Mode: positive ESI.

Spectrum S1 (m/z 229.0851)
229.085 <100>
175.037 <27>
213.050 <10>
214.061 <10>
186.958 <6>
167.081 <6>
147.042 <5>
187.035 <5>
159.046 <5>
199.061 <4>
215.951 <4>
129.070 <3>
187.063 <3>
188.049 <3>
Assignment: Ion formula probably C14H13O3+. RT = 9.2 min

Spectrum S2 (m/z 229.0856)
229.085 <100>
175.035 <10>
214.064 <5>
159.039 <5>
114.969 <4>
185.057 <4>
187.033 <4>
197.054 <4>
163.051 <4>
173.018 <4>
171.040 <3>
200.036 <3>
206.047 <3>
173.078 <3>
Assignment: Composition C14H13O3+; not identified further. A better scan would help confirm this. RT = 9.3 min

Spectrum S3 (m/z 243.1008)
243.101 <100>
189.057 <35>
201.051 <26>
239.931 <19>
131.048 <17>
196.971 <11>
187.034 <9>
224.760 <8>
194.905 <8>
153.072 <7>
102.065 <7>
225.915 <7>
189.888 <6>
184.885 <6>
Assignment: Composition C15H15O3+; not identified further. RT = 9.3 min

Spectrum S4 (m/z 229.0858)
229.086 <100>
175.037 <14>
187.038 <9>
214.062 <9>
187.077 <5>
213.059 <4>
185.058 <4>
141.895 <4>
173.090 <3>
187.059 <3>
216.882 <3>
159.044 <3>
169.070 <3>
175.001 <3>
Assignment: Composition C14H13O3+; not identified further. RT = 9.3 min

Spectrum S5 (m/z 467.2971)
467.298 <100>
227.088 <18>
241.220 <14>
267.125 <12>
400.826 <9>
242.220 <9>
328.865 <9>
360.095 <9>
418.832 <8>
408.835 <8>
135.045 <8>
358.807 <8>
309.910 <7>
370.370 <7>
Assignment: Ion formula probably C24H44NaO7+. This ion alone may not settle the call. RT = 9.3 min

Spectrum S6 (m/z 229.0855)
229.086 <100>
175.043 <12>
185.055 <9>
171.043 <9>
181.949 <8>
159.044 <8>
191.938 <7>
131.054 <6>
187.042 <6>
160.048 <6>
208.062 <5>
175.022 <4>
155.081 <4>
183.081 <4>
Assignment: Ion formula probably C14H13O3+. RT = 9.3 min

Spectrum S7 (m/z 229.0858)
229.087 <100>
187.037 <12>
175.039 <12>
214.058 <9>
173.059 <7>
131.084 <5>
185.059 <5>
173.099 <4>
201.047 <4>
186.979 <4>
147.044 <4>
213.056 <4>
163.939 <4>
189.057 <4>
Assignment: Composition C14H13O3+; not identified further. RT = 9.3 min

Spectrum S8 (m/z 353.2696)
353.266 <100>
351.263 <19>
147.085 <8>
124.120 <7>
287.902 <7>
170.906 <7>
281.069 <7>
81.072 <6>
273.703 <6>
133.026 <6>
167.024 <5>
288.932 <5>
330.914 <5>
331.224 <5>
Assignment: Ion formula probably C19H38NaO4+. This ion alone may not settle the call. RT = 9.3 min

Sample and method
Sample origin: Citrus sinensis
Mass spectrometer: maXis 4G
Study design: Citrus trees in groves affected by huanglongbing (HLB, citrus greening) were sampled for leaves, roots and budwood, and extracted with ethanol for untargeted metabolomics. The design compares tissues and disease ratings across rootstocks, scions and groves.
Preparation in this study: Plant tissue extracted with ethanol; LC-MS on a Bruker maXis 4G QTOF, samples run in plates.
Hlb disease rating: 1.5
Health: Survivor
Genotype: rootstock: Sour Orange
Strain: Parson Brown
Material: Budwood
Title: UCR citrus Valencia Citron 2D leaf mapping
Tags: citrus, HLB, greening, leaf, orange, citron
